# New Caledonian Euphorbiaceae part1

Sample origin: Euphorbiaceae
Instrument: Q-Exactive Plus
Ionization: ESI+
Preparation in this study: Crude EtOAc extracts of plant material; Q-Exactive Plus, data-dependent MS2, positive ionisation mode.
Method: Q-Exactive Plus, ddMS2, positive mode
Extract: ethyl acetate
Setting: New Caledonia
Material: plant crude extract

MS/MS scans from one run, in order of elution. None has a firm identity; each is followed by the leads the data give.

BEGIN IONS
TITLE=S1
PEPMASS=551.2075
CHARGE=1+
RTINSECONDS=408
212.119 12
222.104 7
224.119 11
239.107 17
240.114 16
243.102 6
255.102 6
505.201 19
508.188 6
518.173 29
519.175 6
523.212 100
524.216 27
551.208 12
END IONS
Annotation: Unassigned.

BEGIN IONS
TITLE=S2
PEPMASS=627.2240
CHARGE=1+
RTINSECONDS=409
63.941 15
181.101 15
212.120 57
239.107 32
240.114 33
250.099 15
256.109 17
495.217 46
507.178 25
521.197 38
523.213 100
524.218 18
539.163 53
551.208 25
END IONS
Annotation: No confident match or formula.

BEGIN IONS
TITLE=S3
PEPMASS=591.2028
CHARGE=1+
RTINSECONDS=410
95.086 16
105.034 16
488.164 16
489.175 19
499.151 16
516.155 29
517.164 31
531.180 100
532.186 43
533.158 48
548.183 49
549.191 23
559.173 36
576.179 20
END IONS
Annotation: Small ions: 95.086 C7H11+.

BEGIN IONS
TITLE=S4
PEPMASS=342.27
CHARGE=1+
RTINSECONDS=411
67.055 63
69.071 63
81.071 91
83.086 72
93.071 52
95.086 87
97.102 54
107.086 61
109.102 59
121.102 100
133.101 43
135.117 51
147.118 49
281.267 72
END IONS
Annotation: Small ions: 135.117 C10H15+, 133.101 C10H13+, 121.102 C9H13+, 109.102 C8H13+, 107.086 C8H11+, 97.102 C7H13+, 95.086 C7H11+, 93.071 C7H9+, 83.086 C6H11+, 81.071 C6H9+, 69.071 C5H9+, 67.055 C5H7+.

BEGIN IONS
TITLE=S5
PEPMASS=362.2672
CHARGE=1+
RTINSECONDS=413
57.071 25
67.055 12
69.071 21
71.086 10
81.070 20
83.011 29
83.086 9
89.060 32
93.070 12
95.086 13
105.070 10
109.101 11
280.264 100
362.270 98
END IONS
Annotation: Small ions: 109.101 C8H13+, 105.070 C8H9+, 95.086 C7H11+, 93.070 C7H9+, 89.060 C4H9O2+, 83.086 C6H11+, 81.070 C6H9+, 71.086 C5H11+, 69.071 C5H9+, 67.055 C5H7+, 57.071 C4H9+. Possible markers: 89.060 (polyethylene glycol unit).

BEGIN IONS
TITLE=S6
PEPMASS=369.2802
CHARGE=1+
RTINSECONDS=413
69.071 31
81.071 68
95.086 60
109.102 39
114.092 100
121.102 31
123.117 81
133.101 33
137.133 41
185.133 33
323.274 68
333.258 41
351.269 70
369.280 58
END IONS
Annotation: Small ions: 137.133 C10H17+, 133.101 C10H13+, 123.117 C9H15+, 121.102 C9H13+, 114.092 C6H12NO+, 109.102 C8H13+, 95.086 C7H11+, 81.071 C6H9+, 69.071 C5H9+.

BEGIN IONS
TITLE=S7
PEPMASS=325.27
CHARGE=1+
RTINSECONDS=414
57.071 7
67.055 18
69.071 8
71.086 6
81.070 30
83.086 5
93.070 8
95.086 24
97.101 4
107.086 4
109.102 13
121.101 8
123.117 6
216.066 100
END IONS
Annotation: Small ions: 123.117 C9H15+, 121.101 C9H13+, 109.102 C8H13+, 95.086 C7H11+, 93.070 C7H9+, 83.086 C6H11+, 81.070 C6H9+, 71.086 C5H11+, 69.071 C5H9+, 67.055 C5H7+, 57.071 C4H9+.

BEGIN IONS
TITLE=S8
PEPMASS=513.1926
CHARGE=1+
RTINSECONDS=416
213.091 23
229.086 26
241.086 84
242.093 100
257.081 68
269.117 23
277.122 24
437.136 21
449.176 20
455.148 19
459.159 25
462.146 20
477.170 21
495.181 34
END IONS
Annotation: Unassigned.

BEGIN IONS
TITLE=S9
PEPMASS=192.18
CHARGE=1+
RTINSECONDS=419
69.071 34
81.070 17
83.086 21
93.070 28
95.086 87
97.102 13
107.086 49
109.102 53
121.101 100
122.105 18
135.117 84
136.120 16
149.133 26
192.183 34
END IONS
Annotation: No annotation.

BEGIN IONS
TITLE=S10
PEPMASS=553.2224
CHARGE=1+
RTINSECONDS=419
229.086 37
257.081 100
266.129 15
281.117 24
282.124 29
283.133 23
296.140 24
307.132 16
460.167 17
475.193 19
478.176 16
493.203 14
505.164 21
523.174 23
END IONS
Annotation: Unassigned.

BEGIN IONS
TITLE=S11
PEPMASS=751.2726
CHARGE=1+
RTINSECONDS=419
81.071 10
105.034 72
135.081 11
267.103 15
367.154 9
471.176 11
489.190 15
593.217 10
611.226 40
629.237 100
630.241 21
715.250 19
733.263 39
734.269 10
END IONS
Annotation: Small ions: 135.081 C9H11O+, 81.071 C6H9+.

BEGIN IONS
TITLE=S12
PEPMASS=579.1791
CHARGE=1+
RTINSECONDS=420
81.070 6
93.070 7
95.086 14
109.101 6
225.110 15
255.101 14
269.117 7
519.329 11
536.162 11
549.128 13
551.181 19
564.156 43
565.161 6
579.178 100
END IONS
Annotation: Small ions: 109.101 C8H13+, 95.086 C7H11+, 93.070 C7H9+, 81.070 C6H9+.

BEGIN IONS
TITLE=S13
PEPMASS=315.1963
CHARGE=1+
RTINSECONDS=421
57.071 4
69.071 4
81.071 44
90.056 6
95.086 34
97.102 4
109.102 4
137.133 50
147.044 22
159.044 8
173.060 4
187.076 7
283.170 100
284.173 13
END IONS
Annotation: Small ions: 137.133 C10H17+, 95.086 C7H11+, 90.056 C3H8NO2+, 81.071 C6H9+.

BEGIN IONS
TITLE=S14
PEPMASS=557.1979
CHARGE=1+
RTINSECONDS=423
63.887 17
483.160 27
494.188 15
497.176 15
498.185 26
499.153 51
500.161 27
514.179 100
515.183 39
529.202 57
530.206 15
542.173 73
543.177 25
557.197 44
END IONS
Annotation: No annotation.

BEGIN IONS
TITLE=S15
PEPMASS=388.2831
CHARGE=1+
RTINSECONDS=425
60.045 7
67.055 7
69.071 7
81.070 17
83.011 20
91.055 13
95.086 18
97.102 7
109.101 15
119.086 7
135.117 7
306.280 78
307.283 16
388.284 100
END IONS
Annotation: Small ions: 135.117 C10H15+, 119.086 C9H11+, 109.101 C8H13+, 97.102 C7H13+, 95.086 C7H11+, 91.055 C7H7+, 81.070 C6H9+, 69.071 C5H9+, 67.055 C5H7+, 60.045 C2H6NO+. Possible markers: 91.055 (benzyl or tropylium).

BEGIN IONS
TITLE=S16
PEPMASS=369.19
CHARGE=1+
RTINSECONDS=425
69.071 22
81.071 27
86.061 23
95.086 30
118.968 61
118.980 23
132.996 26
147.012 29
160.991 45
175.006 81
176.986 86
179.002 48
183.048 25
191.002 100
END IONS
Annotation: Small ions: 95.086 C7H11+, 86.061 C4H8NO+, 81.071 C6H9+, 69.071 C5H9+.

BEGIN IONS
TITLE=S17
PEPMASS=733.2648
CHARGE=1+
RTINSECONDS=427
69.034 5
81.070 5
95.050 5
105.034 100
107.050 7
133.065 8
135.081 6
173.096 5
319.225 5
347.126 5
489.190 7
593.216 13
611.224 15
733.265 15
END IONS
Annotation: Small ions: 107.050 C7H7O+, 69.034 C4H5O+.

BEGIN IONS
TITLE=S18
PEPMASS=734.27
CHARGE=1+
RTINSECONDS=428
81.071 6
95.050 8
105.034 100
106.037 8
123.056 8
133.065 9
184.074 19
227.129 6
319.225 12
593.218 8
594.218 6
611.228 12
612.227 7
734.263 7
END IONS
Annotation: Small ions: 123.056 C6H7N2O+, 95.050 C6H7O+, 81.071 C6H9+.

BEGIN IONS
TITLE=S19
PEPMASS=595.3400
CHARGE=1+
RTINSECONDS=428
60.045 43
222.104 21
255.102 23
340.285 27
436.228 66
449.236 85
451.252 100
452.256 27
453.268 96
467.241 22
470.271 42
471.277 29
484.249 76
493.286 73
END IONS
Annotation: Small ions: 60.045 C2H6NO+.

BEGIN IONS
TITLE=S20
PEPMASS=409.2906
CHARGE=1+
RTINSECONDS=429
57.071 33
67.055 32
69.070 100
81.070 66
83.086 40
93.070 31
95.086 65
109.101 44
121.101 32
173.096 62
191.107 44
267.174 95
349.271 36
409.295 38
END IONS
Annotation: Small ions: 121.101 C9H13+, 109.101 C8H13+, 95.086 C7H11+, 93.070 C7H9+, 83.086 C6H11+, 81.070 C6H9+, 69.070 C5H9+, 67.055 C5H7+, 57.071 C4H9+.

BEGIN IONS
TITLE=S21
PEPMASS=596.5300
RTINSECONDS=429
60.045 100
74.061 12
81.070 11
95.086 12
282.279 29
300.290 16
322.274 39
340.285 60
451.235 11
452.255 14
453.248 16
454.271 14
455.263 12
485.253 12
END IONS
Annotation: Small ions: 95.086 C7H11+, 81.070 C6H9+, 74.061 C3H8NO+, 60.045 C2H6NO+.

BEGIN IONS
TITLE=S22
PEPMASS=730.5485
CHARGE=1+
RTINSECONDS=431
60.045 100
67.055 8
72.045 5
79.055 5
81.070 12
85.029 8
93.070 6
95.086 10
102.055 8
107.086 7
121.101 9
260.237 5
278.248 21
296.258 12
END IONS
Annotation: Small ions: 121.101 C9H13+, 107.086 C8H11+, 102.055 C4H8NO2+, 95.086 C7H11+, 93.070 C7H9+, 85.029 C4H5O2+, 81.070 C6H9+, 79.055 C6H7+, 72.045 C3H6NO+, 67.055 C5H7+, 60.045 C2H6NO+.

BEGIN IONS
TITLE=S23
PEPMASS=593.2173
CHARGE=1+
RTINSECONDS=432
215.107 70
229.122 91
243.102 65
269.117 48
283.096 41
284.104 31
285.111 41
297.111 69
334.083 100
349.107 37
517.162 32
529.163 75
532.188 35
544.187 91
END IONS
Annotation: The ion at 297.111 would be the monomer if this is a proton-bound dimer.

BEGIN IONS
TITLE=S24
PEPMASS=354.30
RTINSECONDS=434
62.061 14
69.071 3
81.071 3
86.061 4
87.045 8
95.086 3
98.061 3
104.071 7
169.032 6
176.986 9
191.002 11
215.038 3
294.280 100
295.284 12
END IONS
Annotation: Small ions: 104.071 C4H10NO2+, 87.045 C4H7O2+, 62.061 C2H8NO+.

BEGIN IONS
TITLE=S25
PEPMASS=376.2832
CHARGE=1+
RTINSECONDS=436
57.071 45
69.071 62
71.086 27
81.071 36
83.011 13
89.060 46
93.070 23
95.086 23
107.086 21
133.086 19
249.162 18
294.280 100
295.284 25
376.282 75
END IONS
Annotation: Small ions: 133.086 C6H13O3+, 107.086 C8H11+, 95.086 C7H11+, 93.070 C7H9+, 89.060 C4H9O2+, 81.071 C6H9+, 71.086 C5H11+, 69.071 C5H9+, 57.071 C4H9+. Possible markers: 133.086 (polyethylene glycol unit), 89.060 (polyethylene glycol unit).

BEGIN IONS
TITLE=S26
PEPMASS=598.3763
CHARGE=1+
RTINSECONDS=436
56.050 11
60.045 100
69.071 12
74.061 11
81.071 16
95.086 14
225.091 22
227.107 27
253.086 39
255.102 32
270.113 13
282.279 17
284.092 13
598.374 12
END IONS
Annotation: Small ions: 95.086 C7H11+, 81.071 C6H9+, 74.061 C3H8NO+, 69.071 C5H9+, 60.045 C2H6NO+, 56.050 C3H6N+.

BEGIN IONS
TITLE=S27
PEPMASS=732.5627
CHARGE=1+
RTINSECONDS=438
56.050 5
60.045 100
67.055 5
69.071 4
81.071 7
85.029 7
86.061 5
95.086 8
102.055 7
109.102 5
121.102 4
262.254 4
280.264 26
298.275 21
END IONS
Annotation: Small ions: 109.102 C8H13+, 102.055 C4H8NO2+, 95.086 C7H11+, 85.029 C4H5O2+, 81.071 C6H9+, 60.045 C2H6NO+.

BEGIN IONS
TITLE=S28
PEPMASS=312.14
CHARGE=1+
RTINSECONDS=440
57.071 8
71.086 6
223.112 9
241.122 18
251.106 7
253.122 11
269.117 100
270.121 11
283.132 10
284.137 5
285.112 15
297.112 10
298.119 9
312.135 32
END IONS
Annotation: Small ions: 71.086 C5H11+, 57.071 C4H9+.

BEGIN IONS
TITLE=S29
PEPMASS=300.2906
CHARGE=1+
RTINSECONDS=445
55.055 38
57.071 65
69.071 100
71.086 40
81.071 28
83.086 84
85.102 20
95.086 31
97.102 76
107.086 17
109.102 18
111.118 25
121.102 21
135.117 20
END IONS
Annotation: Small ions: 111.118 C8H15+, 97.102 C7H13+, 95.086 C7H11+, 85.102 C6H13+, 83.086 C6H11+, 81.071 C6H9+, 71.086 C5H11+, 69.071 C5H9+, 57.071 C4H9+, 55.055 C4H7+.
